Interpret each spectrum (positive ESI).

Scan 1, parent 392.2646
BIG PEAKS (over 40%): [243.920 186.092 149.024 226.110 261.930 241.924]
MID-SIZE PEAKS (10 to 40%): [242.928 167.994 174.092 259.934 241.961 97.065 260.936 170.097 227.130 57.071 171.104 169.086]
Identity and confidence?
By mass alone: 97.065 C6H9O+, 57.071 C4H9+. RT 15.2 min.

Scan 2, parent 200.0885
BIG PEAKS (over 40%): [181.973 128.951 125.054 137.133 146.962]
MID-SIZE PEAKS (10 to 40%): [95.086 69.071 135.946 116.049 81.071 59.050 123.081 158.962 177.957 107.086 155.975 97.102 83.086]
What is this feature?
By mass alone: 123.081 C8H11O+, 69.071 C5H9+, 59.050 C3H7O+. RT 15.3 min.

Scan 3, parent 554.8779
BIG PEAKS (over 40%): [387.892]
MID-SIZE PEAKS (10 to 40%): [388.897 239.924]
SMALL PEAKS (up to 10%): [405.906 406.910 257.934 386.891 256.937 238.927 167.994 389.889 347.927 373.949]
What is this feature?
Reads as inorganic or metal-containing ion. RT 15.2 min.

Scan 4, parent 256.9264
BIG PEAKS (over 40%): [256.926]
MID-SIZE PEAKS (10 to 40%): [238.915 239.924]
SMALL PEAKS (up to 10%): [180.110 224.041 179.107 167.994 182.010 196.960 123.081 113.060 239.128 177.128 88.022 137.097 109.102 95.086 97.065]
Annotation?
Unknown. RT 15.3 min.

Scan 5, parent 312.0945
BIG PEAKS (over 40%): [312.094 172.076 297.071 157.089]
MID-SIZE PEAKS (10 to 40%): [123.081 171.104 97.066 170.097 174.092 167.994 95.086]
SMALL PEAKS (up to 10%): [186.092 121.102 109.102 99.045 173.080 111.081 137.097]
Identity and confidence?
By mass alone: 121.102 C9H13+, 111.081 C7H11O+, 109.102 C8H13+, 99.045 C5H7O2+, 97.066 C6H9O+, 95.086 C7H11+. RT 15.3 min.

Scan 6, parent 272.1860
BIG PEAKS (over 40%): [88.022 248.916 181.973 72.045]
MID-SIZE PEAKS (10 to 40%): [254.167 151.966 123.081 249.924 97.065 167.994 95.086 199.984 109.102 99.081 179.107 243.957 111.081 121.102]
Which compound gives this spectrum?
By mass alone: 123.081 C8H11O+, 121.102 C9H13+, 111.081 C7H11O+, 109.102 C8H13+, 99.081 C6H11O+, 97.065 C6H9O+, 95.086 C7H11+, 72.045 C3H6NO+. RT 15.3 min.

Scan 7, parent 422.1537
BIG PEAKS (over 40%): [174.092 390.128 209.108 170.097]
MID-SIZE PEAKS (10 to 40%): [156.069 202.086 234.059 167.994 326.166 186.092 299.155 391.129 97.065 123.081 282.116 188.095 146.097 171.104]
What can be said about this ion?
Precursor loses CH4O to 390.128. Candidate ion formulas, none certain: C23H24N3O3S+, score 0.64. If right, neutral C23H23N3O3S, [M+H]+. Under C23H24N3O3S+: fragments: 390.128 C22H20N3O2S+, 326.166 C22H20N3+, 299.155 C21H19N2+, 234.059 C12H12NO2S+, 209.108 C14H13N2+, 202.086 C12H12NO2+, 186.092 C12H12NO+, 146.097 C10H12N+, 123.081 C8H11O+, 97.065 C6H9O+. RT 15.3 min.

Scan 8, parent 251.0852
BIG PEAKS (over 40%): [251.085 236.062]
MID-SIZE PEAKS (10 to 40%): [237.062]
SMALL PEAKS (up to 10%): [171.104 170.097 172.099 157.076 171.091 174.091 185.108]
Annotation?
[M+H]+ of C12H14N2O2S, probably Dansylamide, CN(C)c1cccc2c(S(N)(=O)=O)cccc12. Likely class: Naphthalenes. RT 15.2 min.
Peak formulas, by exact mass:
  236.062 C11H12N2O2S+•
  251.085 C12H15N2O2S+ precursor
Candidates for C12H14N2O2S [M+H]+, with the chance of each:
  Dansylamide, CN(C)c1cccc2c(S(N)(=O)=O)cccc12: 0.78
  none of these: 0.22

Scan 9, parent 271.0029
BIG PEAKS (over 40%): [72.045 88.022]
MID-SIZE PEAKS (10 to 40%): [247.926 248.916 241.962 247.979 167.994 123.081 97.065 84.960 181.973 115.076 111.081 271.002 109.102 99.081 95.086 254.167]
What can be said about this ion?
Unknown. RT 15.3 min.

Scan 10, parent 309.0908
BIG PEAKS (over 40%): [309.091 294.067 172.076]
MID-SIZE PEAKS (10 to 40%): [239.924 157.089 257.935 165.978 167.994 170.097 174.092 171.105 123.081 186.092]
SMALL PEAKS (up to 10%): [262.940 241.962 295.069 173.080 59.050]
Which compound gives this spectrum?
Tentatively CN(C)c1cccc2c(S(=O)(=O)NCC(=O)O)cccc12 (C14H16N2O4S, [M+H]+). RT 15.3 min.
Peak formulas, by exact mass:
  59.050 C3H7O+
  123.081 C8H11O+
  157.089 C11H11N+•
  172.076 C11H10NO+
  186.092 C12H12NO+
  294.067 C13H14N2O4S+•
  309.091 C14H17N2O4S+ precursor
Candidates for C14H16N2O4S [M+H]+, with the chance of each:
  CN(C)c1cccc2c(S(=O)(=O)NCC(=O)O)cccc12: 0.53
  none of these: 0.47

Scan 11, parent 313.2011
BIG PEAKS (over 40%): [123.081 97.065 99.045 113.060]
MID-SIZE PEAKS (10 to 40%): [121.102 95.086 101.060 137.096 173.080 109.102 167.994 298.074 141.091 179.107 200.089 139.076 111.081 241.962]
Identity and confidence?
Ion C17H29O5+, likely [M+H]+ of C17H28O5; structure open. RT 15.2 min.
Peak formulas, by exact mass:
  95.086 C7H11+
  97.065 C6H9O+
  99.045 C5H7O2+
  101.060 C5H9O2+
  109.102 C8H13+
  111.081 C7H11O+
  113.060 C6H9O2+
  121.102 C9H13+
  123.081 C8H11O+
  137.096 C9H13O+
  139.076 C8H11O2+
  141.091 C8H13O2+
  179.107 C11H15O2+

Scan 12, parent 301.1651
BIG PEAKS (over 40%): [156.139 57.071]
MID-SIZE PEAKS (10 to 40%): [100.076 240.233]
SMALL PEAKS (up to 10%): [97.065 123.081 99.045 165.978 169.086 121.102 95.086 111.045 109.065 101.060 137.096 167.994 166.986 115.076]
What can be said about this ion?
Ion formula probably C15H25O6+. Another ion of the same compound would help confirm this. Some main peaks are unassigned, so the spectrum may be mixed. RT 15.3 min.

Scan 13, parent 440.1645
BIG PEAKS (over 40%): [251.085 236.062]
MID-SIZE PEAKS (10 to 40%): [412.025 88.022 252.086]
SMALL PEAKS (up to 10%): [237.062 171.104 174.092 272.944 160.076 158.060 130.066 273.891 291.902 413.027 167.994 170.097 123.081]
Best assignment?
Ion formula probably C23H26N3O4S+. RT 15.3 min.
Peak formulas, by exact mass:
  88.022 C3H6NS+
  130.066 C9H8N+
  158.060 C10H8NO+
  160.076 C10H10NO+
  236.062 C11H12N2O2S+•
  251.085 C12H15N2O2S+

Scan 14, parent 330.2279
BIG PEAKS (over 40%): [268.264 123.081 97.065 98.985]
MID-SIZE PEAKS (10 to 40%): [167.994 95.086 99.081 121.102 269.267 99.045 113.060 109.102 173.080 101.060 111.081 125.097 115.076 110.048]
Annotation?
Ion C17H32NO5+, likely [M+NH4]+ of C17H28O5; structure open. RT 15.2 min.
Peak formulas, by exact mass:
  95.086 C7H11+
  97.065 C6H9O+
  99.045 C5H7O2+
  99.081 C6H11O+
  101.060 C5H9O2+
  109.102 C8H13+
  111.081 C7H11O+
  113.060 C6H9O2+
  115.076 C6H11O2+
  121.102 C9H13+
  123.081 C8H11O+
  125.097 C8H13O+

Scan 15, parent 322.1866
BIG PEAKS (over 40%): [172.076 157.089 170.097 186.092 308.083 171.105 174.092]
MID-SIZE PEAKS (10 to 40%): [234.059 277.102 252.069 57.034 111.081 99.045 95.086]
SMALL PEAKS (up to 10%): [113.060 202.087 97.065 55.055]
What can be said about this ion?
Ion formula probably C14H28NO7+. RT 15.3 min.
Peak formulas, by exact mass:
  55.055 C4H7+
  57.034 C3H5O+
  95.086 C7H11+
  97.065 C6H9O+
  99.045 C5H7O2+
  111.081 C7H11O+
  113.060 C6H9O2+
  157.089 C11H11N+•
  172.076 C11H10NO+

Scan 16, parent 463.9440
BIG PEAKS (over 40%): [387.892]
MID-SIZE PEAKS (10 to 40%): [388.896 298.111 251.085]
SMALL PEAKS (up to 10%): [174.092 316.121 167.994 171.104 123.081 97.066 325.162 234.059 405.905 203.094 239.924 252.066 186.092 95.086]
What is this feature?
By mass alone: 123.081 C8H11O+, 97.066 C6H9O+. RT 15.3 min.

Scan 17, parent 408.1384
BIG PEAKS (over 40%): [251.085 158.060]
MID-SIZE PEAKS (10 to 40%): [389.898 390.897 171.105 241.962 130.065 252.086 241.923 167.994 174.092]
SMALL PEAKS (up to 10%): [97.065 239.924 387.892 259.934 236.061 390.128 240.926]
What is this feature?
Ion formula probably C22H22N3O3S+. RT 15.2 min.
Peak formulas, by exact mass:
  97.065 C6H9O+
  130.065 C9H8N+
  158.060 C10H8NO+
  251.085 C12H15N2O2S+
  390.128 C22H20N3O2S+
Candidates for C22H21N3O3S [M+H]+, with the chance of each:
  COc1ccc(-c2nc(NC(=O)c3c(C)[nH]c4ccccc34)sc2C)cc1OC: 0.13
  none of these: 0.87

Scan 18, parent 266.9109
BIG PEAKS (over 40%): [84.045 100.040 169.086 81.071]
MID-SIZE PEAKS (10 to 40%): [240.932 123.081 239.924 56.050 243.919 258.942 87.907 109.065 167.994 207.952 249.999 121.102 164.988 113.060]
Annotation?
By mass alone: 56.050 C3H6N+. RT 15.2 min.

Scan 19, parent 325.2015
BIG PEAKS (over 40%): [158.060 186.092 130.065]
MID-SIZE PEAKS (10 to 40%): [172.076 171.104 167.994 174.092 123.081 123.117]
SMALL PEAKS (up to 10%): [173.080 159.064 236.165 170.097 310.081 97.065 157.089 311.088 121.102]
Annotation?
Ion formula probably C18H29O5+. This spectrum alone may not be enough to confirm it. Some main peaks are unassigned, so the spectrum may be mixed. RT 15.3 min.

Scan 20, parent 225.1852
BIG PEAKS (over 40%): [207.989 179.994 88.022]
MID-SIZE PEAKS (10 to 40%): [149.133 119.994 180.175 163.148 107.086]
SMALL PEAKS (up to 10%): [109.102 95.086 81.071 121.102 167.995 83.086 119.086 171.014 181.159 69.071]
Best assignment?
Ion formula probably C14H25O2+. Some main peaks are unassigned, so the spectrum may be mixed. RT 15.3 min.

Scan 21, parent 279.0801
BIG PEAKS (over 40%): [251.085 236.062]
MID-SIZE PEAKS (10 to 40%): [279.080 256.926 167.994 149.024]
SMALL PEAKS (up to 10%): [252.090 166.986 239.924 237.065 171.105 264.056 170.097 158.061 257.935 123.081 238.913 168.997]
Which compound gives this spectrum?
[M+H]+ of C13H14N2O3S, probably N-[5-(dimethylamino)naphthalen-1-yl]sulfonylformamide, CN(C)c1cccc2c(S(=O)(=O)NC=O)cccc12. RT 15.2 min.
Peak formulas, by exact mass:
  149.024 C8H5O3+
  158.061 C10H8NO+
  236.062 C11H12N2O2S+•
  251.085 C12H15N2O2S+
  279.080 C13H15N2O3S+ precursor
Candidates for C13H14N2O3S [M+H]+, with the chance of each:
  N-[5-(dimethylamino)naphthalen-1-yl]sulfonylformamide, CN(C)c1cccc2c(S(=O)(=O)NC=O)cccc12: 0.71
  none of these: 0.29

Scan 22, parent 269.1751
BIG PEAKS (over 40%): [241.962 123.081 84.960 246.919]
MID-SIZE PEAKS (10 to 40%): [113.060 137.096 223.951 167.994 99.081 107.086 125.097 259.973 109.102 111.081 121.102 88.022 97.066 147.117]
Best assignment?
By mass alone: 147.117 C11H15+, 125.097 C8H13O+, 123.081 C8H11O+, 121.102 C9H13+, 113.060 C6H9O2+, 111.081 C7H11O+, 109.102 C8H13+, 107.086 C8H11+, 99.081 C6H11O+, 97.066 C6H9O+. RT 15.2 min.

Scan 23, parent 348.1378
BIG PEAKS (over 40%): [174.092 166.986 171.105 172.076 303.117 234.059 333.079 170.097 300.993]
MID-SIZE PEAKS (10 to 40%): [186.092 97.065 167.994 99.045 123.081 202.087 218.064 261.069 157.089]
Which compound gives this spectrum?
Precursor loses CH3NO to 303.117. By mass alone: 123.081 C8H11O+, 99.045 C5H7O2+, 97.065 C6H9O+. RT 15.2 min.

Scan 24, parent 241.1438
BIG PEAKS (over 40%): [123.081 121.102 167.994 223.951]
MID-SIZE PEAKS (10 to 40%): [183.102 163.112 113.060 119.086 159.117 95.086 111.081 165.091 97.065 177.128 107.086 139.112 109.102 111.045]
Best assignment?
Ion C13H21O4+, likely [M+H]+ of C13H20O4; structure open. RT 15.3 min.
Peak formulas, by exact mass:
  95.086 C7H11+
  97.065 C6H9O+
  107.086 C8H11+
  109.102 C8H13+
  111.045 C6H7O2+
  111.081 C7H11O+
  113.060 C6H9O2+
  119.086 C9H11+
  121.102 C9H13+
  123.081 C8H11O+
  139.112 C9H15O+
  159.117 C12H15+
  163.112 C11H15O+
  165.091 C10H13O2+
  177.128 C12H17O+
  183.102 C10H15O3+

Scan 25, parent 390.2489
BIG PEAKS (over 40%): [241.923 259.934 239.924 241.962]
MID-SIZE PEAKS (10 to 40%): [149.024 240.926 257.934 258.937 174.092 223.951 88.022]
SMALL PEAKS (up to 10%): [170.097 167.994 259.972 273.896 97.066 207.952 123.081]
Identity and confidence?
By mass alone: 123.081 C8H11O+, 97.066 C6H9O+. RT 15.2 min.

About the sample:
Source given for the study: environmental samples
Material: fracking fluid
Method: amino acid targeted analysis
Data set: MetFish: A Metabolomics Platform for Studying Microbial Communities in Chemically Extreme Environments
